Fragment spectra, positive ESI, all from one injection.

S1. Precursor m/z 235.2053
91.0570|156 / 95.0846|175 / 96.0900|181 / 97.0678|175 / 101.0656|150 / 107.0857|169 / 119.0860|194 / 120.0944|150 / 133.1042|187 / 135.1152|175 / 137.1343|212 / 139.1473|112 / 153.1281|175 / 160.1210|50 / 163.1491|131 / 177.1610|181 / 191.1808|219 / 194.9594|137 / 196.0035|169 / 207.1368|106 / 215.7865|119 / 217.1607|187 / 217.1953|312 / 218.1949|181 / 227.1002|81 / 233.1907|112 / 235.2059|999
Ion formula C16H27O+; adduct and structure open. tR 5.8 min.

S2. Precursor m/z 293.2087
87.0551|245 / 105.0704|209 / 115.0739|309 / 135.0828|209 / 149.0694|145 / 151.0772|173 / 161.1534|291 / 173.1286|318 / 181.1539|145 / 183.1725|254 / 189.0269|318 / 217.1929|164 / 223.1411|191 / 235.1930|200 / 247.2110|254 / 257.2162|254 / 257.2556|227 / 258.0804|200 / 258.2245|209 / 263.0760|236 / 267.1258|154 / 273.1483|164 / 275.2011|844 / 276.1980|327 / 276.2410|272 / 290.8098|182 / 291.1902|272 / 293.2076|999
Ion formula probably C18H29O3+. This scan alone may not settle the call. Some main peaks are unassigned, so the spectrum may be mixed. tR 5.8 min.

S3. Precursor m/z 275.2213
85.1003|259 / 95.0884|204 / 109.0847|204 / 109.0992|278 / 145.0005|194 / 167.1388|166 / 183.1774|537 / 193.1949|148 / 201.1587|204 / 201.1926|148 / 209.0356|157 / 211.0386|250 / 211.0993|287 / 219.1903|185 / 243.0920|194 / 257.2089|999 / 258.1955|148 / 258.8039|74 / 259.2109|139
Tentatively the lipid MG 12:0 (C15H30O4, [M+H]+). Some main peaks are unassigned, so the spectrum may be mixed. tR 5.8 min.

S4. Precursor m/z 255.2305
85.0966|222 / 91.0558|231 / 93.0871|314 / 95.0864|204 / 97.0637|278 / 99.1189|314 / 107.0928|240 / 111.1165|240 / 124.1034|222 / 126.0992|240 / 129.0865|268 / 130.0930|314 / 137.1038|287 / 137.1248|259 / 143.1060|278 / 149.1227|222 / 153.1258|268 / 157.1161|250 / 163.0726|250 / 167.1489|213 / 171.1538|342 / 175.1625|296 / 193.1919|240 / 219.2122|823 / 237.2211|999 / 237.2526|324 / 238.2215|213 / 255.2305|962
Ion formula probably C16H31O2+. Some main peaks are unassigned, so the spectrum may be mixed. tR 5.9 min.

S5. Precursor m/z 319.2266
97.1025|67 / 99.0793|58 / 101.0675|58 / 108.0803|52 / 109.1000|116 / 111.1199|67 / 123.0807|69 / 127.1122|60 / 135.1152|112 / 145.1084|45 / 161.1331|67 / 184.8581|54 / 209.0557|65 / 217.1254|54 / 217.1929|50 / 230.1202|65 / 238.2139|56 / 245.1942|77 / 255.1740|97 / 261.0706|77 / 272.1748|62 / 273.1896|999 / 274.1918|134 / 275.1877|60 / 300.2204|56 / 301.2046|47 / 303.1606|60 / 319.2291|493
C20H31O3+; most likely C20H30O3 as [M+H]+. No structure assigned. Some main peaks are unassigned, so the spectrum may be mixed. tR 5.9 min.

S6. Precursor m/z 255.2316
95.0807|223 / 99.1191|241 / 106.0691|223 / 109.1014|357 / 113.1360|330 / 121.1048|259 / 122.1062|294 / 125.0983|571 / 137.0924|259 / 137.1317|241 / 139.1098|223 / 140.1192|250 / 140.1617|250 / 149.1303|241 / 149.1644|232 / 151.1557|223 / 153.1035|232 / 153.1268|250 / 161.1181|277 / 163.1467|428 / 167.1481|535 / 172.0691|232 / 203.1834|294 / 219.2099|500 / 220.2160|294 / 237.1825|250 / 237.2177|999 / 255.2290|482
Ion formula C16H31O2+; adduct and structure open. Some main peaks are unassigned, so the spectrum may be mixed. tR 5.9 min.

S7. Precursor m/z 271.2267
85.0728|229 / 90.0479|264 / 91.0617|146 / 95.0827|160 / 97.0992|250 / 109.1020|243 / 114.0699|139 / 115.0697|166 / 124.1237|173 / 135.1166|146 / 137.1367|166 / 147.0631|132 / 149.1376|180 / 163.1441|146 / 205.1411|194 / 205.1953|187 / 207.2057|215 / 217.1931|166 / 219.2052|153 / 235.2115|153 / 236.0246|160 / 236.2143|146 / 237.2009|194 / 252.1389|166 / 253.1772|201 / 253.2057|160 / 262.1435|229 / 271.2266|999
Ion formula probably C16H31O3+. Some main peaks are unassigned, so the spectrum may be mixed. tR 5.9 min.

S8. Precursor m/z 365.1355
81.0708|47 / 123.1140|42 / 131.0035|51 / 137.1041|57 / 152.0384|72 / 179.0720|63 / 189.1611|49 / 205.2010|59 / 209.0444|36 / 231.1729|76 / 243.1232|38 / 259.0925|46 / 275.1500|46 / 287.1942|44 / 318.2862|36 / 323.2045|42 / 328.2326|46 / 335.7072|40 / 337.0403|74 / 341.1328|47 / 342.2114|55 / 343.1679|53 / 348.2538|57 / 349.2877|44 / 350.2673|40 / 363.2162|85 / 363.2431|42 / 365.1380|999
Ion formula C20H22NaO5+; adduct and structure open. This ion alone may not settle the call. tR 5.9 min.

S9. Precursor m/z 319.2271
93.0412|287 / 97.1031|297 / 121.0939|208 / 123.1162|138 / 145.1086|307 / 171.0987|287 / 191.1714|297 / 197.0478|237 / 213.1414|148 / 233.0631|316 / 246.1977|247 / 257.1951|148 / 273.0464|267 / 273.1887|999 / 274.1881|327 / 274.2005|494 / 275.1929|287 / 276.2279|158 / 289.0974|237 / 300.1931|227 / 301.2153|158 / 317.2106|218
Precursor loses H2O to 301.2153. Low-mass fragments fit 97.1031 C7H13+. tR 5.9 min.

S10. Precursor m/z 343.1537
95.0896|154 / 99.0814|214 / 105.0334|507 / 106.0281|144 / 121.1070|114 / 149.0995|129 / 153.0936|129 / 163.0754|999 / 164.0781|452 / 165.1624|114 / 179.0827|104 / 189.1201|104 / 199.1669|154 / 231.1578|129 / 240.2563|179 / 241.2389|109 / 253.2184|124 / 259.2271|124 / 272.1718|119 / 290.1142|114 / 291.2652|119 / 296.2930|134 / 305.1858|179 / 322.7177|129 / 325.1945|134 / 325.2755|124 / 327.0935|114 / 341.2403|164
Likely Di(propylene glycol) dibenzoate, CC(COCC(C)OC(=O)c1ccccc1)OC(=O)c1ccccc1 or a close isomer (C20H22O5, [M+H]+). Some main peaks are unassigned, so the spectrum may be mixed. tR 5.9 min.

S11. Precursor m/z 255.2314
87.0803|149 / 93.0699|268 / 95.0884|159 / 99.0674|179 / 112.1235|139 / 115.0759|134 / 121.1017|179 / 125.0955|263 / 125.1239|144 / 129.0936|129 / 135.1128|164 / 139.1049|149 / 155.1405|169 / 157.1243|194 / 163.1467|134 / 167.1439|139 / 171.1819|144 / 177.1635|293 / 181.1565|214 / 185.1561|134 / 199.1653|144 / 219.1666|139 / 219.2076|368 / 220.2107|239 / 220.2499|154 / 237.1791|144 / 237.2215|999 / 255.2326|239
Ion formula C16H31O2+; adduct and structure open. Some main peaks are unassigned, so the spectrum may be mixed. tR 6.0 min.

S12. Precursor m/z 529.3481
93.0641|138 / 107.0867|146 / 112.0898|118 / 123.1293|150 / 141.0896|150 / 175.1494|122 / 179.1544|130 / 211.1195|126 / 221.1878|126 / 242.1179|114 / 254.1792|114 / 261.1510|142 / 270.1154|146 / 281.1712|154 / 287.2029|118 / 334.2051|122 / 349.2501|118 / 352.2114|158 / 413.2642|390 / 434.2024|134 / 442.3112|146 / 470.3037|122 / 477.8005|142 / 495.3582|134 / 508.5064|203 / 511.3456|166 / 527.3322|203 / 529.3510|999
Precursor loses H2S to 495.3582. Low-mass fragments fit 107.0867 C8H11+. tR 6.0 min.

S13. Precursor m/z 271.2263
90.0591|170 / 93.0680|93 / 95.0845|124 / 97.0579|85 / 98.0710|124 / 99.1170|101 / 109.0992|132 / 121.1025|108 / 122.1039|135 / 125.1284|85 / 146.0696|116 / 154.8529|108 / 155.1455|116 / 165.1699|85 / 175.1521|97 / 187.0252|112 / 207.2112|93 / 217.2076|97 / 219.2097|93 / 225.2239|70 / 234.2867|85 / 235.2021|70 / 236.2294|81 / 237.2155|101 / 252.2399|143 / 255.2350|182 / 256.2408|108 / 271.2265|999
Ion formula probably C16H31O3+. This scan alone may not settle the call. tR 6.0 min.

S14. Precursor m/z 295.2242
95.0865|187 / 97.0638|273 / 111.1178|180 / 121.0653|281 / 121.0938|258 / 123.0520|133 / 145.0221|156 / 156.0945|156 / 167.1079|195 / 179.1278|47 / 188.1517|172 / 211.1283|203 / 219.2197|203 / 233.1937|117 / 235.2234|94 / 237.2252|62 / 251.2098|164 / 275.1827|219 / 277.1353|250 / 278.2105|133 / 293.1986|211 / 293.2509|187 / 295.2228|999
Low-mass fragments fit 111.1178 C8H15+, 95.0865 C7H11+. tR 6.0 min.

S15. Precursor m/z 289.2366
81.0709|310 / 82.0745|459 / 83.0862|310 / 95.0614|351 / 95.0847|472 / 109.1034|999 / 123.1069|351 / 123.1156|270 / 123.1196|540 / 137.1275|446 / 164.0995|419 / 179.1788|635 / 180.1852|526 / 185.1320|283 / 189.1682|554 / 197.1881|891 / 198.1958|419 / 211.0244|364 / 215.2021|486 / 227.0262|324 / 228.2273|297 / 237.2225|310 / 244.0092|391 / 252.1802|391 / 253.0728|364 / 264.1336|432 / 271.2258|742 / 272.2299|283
Ion formula probably C16H33O4+. Some main peaks are unassigned, so the spectrum may be mixed. tR 6.0 min.

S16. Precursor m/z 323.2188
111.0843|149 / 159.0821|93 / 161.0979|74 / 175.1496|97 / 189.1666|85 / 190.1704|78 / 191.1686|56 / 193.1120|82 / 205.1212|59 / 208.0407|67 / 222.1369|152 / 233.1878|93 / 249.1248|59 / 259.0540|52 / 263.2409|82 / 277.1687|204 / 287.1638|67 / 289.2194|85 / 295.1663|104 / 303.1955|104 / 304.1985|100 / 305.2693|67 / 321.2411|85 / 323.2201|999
Ion formula C17H32NaO4+; adduct and structure open. This ion alone may not settle the call. tR 6.0 min.

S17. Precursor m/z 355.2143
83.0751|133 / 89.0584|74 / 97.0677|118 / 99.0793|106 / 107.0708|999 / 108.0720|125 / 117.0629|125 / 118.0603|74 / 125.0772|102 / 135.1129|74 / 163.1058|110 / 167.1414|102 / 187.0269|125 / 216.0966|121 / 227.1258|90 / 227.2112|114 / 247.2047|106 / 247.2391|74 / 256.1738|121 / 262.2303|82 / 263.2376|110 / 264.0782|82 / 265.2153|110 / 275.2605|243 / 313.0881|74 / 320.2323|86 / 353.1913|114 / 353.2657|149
[M+H]+ of C16H34O6S; a weak lead is 2-(2-dodecoxyethoxy)ethyl hydrogen sulfate, CCCCCCCCCCCCOCCOCCOS(=O)(=O)O or something close to it. tR 6.1 min.

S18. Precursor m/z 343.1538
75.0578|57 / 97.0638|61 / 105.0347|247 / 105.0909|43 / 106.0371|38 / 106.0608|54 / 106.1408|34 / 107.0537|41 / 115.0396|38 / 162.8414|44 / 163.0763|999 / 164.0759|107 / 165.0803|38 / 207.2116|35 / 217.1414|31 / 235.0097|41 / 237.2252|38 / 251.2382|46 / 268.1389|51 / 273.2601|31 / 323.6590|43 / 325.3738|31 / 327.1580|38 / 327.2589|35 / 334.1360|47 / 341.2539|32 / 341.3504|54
[M+H]+ of C20H22O5; a weak lead is Di(propylene glycol) dibenzoate, CC(COCC(C)OC(=O)c1ccccc1)OC(=O)c1ccccc1 or something close to it. This scan alone may not settle the call. Estimated probability 0.69. tR 6.1 min.
Peak formulas, by exact mass: 163.0763 C10H11O2+; 105.0909 C5H13O2+; 105.0347 C7H5O+; 97.0638 C6H9O+
Ranked candidates for C20H22O5 [M+H]+: Di(propylene glycol) dibenzoate, CC(COCC(C)OC(=O)c1ccccc1)OC(=O)c1ccccc1 (0.29); 2-(2-benzoyloxypropoxy)propyl benzoate, CC(COC(=O)c1ccccc1)OCC(C)OC(=O)c1ccccc1 (0.17); 3-(3-benzoyloxypropoxy)propyl benzoate, O=C(OCCCOCCCOC(=O)c1ccccc1)c1ccccc1 (0.07); 3-(2-benzoyloxypropoxy)propyl benzoate, CC(COCCCOC(=O)c1ccccc1)OC(=O)c1ccccc1 (0.05); none of these (0.42)

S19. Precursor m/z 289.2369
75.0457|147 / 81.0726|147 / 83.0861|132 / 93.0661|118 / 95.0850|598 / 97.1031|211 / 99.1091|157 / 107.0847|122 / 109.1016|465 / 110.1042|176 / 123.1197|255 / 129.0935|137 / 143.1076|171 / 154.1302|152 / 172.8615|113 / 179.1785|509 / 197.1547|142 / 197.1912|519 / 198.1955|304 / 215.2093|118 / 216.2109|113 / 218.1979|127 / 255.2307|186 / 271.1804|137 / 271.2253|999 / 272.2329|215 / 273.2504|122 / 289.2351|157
Tentatively the lipid MG 13:0 (C16H32O4, [M+H]+). Estimated probability 0.57. tR 6.1 min.
Peak formulas, by exact mass: 289.2351 C16H33O4+ precursor; 271.2253 C16H31O3+; 197.1912 C13H25O+; 179.1785 C13H23+; 143.1076 C8H15O2+; 109.1016 C8H13+; 107.0847 C8H11+; 97.1031 C7H13+; 95.0850 C7H11+; 83.0861 C6H11+; 75.0457 C3H7O2+

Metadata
Source: Homo sapiens
Acquired on: maXis
Material: skin swab, upper back
Clinical group: healthy
Time: Week 9
Method: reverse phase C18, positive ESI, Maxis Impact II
Project: Lululemon clothes study
